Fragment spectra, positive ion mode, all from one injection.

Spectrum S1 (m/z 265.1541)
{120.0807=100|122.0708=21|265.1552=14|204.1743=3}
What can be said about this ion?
Ion formula probably C14H21N2O3+. Eluted at 86 s.
Annotated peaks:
- 265.1552 precursor
- 120.0807 C8H10N+

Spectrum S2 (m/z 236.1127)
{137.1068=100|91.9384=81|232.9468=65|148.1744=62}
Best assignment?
Ion formula probably C9H18NO6+. Another ion of the same compound would help confirm this. Some main peaks are unassigned, so the spectrum may be mixed. Eluted at 72 s.

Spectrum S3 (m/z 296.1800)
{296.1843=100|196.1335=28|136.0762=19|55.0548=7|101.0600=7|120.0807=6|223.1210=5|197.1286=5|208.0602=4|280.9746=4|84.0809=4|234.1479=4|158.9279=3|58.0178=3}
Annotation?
Small ions: 136.0762 C8H10NO+, 120.0807 C8H10N+, 101.0600 C5H9O2+, 84.0809 C5H10N+, 55.0548 C4H7+. Eluted at 83 s.

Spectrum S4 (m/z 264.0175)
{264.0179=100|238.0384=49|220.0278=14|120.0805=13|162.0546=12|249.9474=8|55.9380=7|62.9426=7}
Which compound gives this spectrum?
Precursor loses CO2 to 220.0278. Eluted at 94 s.

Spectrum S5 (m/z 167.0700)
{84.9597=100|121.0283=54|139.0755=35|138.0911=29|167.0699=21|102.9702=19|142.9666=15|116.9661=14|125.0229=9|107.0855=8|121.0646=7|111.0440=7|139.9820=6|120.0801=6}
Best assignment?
Likely formula C9H10O3 ([M+H]+, ion C9H11O3+). Some main peaks are unassigned, so the spectrum may be mixed. Eluted at 105 s.

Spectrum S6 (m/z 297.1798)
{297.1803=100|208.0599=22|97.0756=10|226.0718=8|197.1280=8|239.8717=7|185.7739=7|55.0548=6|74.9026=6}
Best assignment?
Ion formula probably C15H25N2O4+. This scan alone may not settle the call. Eluted at 82 s.

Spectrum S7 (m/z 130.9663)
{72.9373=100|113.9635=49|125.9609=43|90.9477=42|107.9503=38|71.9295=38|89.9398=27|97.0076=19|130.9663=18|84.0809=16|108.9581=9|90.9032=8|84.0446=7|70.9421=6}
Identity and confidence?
Reads as inorganic or metal-containing ion. Eluted at 94 s.

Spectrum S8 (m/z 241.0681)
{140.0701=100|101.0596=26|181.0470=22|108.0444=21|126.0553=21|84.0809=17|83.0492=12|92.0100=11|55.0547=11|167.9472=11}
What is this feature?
Precursor loses C2H4O2 to 181.0470. Small ions: 108.0444 C6H6NO+, 101.0596 C5H9O2+, 83.0492 C5H7O+, 55.0547 C4H7+. Eluted at 77 s.

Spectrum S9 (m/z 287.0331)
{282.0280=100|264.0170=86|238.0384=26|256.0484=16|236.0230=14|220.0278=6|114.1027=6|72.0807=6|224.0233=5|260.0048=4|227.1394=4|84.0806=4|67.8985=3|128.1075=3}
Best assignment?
Small ions: 72.0807 C4H10N+. Eluted at 96 s.

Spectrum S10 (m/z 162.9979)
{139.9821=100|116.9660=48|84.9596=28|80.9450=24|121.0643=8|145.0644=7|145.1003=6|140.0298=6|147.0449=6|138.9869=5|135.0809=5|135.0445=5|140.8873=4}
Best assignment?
Reads as inorganic or metal-containing ion. Eluted at 85 s.

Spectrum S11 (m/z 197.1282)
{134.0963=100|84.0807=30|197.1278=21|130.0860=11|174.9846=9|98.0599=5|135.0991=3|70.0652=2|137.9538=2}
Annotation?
Likely alpha-Amino-1H-pyrrole-1-hexanoic acid, NC(CCCCn1cccc1)C(=O)O (C10H16N2O2, [M+H]+). Likely class: Carboxylic acids and derivatives. Eluted at 84 s.
Candidates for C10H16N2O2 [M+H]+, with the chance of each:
- alpha-Amino-1H-pyrrole-1-hexanoic acid, NC(CCCCn1cccc1)C(=O)O 0.72
- other 0.28
Annotated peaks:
- 197.1278 precursor
- 134.0963 C9H12N+ loss of CH5NO2
- 130.0860 C6H12NO2+ loss of C4H5N
- 98.0599 C5H8NO+ loss of C5H9NO
- 84.0807 C5H10N+

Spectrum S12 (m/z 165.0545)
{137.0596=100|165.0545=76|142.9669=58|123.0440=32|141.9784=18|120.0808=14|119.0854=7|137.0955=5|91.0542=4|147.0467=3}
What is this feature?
Precursor loses CO to 137.0596, C2H2O to 123.0440. Small ions: 123.0440 C7H7O2+. Eluted at 71 s.

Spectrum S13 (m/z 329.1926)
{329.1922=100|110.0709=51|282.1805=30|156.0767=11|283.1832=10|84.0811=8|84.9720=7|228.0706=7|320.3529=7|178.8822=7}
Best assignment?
Small ions: 156.0767 C6H10N3O2+, 110.0709 C5H8N3+, 84.0811 C5H10N+. Ranked ion formulas (unconfirmed): C13H25N6O4+ (score 0.40, explains 58%). Eluted at 78 s.

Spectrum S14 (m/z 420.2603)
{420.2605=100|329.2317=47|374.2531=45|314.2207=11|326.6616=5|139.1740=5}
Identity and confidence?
Ranked ion formulas (unconfirmed): C20H38NO8+ (score 0.12, explains 64%). Eluted at 114 s.

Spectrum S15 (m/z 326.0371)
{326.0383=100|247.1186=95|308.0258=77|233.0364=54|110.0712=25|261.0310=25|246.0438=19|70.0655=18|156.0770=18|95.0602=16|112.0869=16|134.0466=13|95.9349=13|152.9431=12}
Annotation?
The ion is C11H12N5O3S2+. Eluted at 84 s.
Annotated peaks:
- 326.0383 precursor
- 308.0258 C11H10N5O2S2+ loss of H2O
- 261.0310 C10H7N5O2S+•
- 246.0438 C10H8N5OS+ loss of CH4O2S
- 233.0364 C9H7N5OS+•
- 134.0466 C5H4N5+
- 110.0712 C5H8N3+
- 95.0602 C5H7N2+
- 70.0655 C4H8N+

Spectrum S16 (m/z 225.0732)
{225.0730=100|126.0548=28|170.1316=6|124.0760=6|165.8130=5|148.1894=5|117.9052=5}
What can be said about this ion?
Unassigned. Eluted at 106 s.

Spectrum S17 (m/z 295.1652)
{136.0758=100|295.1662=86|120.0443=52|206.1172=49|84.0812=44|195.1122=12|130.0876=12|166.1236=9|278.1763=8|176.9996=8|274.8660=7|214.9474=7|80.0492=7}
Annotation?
Likely formula C15H22N2O4 ([M+H]+, ion C15H23N2O4+). Likely class: Carboxylic acids and derivatives. Eluted at 115 s.
Candidates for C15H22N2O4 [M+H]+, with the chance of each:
- 2-(6-aminohexanoylamino)-3-(4-hydroxyphenyl)propanoic acid, NCCCCCC(=O)NC(Cc1ccc(O)cc1)C(=O)O 0.12
- other 0.88
Annotated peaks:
- 295.1662 precursor
- 206.1172 C12H16NO2+ loss of C3H7NO2
- 195.1122 C10H15N2O2+
- 136.0758 C8H10NO+
- 120.0443 C7H6NO+
- 84.0812 C5H10N+
- 80.0492 C5H6N+

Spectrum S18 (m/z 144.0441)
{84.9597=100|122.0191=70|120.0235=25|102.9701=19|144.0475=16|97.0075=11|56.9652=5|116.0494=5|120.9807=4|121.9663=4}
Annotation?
Ion formula probably C9H6NO+. This scan alone may not settle the call. Some main peaks are unassigned, so the spectrum may be mixed. Eluted at 94 s.

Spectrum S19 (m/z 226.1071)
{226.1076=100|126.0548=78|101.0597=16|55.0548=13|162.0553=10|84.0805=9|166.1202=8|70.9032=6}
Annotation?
Likely formula C11H15NO4 ([M+H]+, ion C11H16NO4+). Eluted at 113 s.
Candidates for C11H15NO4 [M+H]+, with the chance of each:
- 5-(3-hydroxy-2-methyl-4-oxo-1-pyridinyl)pentanoic acid, Cc1c(O)c(=O)ccn1CCCCC(=O)O 0.17
- Cc1cc(O)cc(=O)n1CCCCC(=O)O (in silico) 0.06
- other 0.77
Annotated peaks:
- 226.1076 precursor
- 162.0553 C9H8NO2+ loss of C2H8O2
- 126.0548 C6H8NO2+
- 101.0597 C5H9O2+
- 84.0805 C5H10N+
- 55.0548 C4H7+

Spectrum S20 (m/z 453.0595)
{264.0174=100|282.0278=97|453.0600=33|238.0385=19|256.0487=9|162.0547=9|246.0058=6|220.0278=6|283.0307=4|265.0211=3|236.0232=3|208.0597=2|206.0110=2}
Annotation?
Ranked ion formulas (unconfirmed): C18H17N2O10S+ (score 0.89, explains 98%). If right, neutral C18H16N2O10S, [M+H]+. Under C18H17N2O10S+: assigned ions: 282.0278 C8H12NO8S+, 264.0174 C8H10NO7S+, 246.0058 C8H8NO6S+, 220.0278 C7H10NO5S+, 162.0547 C9H8NO2+. Eluted at 98 s.

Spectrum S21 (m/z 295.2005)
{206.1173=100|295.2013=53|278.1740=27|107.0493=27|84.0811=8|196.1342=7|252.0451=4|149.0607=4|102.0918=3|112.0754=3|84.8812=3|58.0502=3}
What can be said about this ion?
The ion is C16H27N2O3+. This scan alone may not settle the call. Eluted at 104 s.
Annotated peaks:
- 295.2013 precursor
- 278.1740 C16H24NO3+ loss of NH3
- 206.1173 C12H16NO2+ loss of C4H11NO
- 107.0493 C7H7O+
- 84.0811 C5H10N+

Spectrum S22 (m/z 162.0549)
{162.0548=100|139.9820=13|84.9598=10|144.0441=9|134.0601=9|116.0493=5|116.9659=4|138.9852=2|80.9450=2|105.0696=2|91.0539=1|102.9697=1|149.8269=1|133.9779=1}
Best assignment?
Likely formula C9H7NO2 ([M+H]+, ion C9H8NO2+). Eluted at 89 s.

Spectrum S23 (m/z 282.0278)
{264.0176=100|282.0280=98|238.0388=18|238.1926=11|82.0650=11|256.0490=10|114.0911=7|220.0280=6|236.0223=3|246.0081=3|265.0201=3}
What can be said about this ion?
Precursor loses H2O to 264.0176, CO2 to 238.0388. Ranked ion formulas (unconfirmed): C8H12NO8S+ (score 0.80, explains 70%). If right, neutral C8H11NO8S, [M+H]+. Under C8H12NO8S+: fragment formulas: 264.0176 C8H10NO7S+, 238.0388 C7H12NO6S+, 220.0280 C7H10NO5S+, 114.0911 C6H12NO+, 82.0650 C5H8N+. Eluted at 100 s.

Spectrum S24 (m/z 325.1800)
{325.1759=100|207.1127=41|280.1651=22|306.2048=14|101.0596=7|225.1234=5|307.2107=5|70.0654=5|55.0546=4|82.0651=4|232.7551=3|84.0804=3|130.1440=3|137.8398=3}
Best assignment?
Small ions: 101.0596 C5H9O2+, 84.0804 C5H10N+, 82.0651 C5H8N+, 70.0654 C4H8N+, 55.0546 C4H7+. Eluted at 113 s.

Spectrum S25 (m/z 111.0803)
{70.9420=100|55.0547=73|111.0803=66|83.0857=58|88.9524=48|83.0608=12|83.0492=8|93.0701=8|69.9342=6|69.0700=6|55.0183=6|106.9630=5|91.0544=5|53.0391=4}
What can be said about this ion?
The ion is C7H11O+. Eluted at 110 s.

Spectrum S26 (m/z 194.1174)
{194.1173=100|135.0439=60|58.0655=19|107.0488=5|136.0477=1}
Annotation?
Likely formula C11H16NO2 ([M]+, ion C11H16NO2+). Eluted at 98 s.
Candidates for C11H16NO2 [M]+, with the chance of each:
- (4-carboxyphenyl)methyl-trimethylazanium, C[N+](C)(C)Cc1ccc(C(=O)O)cc1 0.50
- (3-carboxyphenyl)methyl-trimethylazanium, C[N+](C)(C)Cc1cccc(C(=O)O)c1 0.06
- other 0.44
Annotated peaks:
- 194.1173 precursor
- 135.0439 C8H7O2+ loss of C3H9N
- 107.0488 C7H7O+ loss of C4H9NO
- 58.0655 C3H8N+

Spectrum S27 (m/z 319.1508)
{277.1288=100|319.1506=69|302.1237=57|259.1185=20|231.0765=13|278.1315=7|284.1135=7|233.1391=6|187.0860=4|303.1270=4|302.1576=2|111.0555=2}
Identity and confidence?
Ion formula probably C14H19N6O3+. Eluted at 115 s.
Annotated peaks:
- 319.1506 precursor
- 302.1237 C14H16N5O3+ loss of NH3
- 284.1135 C14H14N5O2+ loss of H2O + NH3
- 277.1288 C13H17N4O3+ loss of CH2N2
- 259.1185 C13H15N4O2+ loss of CH4N2O
- 233.1391 C12H17N4O+ loss of C2H2N2O2
- 231.0765 C12H11N2O3+ loss of C2H8N4
- 187.0860 C11H11N2O+

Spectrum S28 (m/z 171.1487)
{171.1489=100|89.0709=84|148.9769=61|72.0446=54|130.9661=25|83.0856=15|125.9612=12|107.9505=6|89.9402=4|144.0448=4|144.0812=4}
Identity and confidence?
Tentatively 3-Cyclohexyl-1,1-dimethylurea, CN(C)C(=O)NC1CCCCC1 (C9H18N2O, [M+H]+). Eluted at 103 s.
Candidates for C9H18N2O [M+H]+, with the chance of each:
- 3-Cyclohexyl-1,1-dimethylurea, CN(C)C(=O)NC1CCCCC1 0.59
- other 0.41
Annotated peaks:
- 171.1489 precursor
- 89.0709 C3H9N2O+ loss of C6H10
- 83.0856 C6H11+ loss of C3H8N2O
- 72.0446 C3H6NO+ loss of C6H13N

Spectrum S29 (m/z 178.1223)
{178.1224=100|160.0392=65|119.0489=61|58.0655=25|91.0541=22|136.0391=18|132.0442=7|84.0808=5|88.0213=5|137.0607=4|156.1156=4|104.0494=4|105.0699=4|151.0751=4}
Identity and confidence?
Likely formula C11H15NO ([M+H]+, ion C11H16NO+). Eluted at 116 s.
Annotated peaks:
- 178.1224 precursor
- 119.0489 C8H7O+ loss of C3H9N
- 105.0699 C8H9+ loss of C3H7NO
- 104.0494 C7H6N+ loss of C4H10O
- 91.0541 C7H7+ loss of C4H9NO
- 84.0808 C5H10N+ loss of C6H6O
- 58.0655 C3H8N+

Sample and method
Organism: Mus musculus
Instrument: Q Exactive
Preparation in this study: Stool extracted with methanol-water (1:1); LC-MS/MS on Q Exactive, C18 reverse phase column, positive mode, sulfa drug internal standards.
This injection: time: post stress; sleep: sleep deprivation; treatment: MV; latitude and longitude as deposited: 42.06 N, 87.67 W; strain: C57BL/6N; method: C18 reverse phase, positive mode, Q Exactive; extract: methanol-water (1:1); material: stool
Project: ONR Primary - Stool
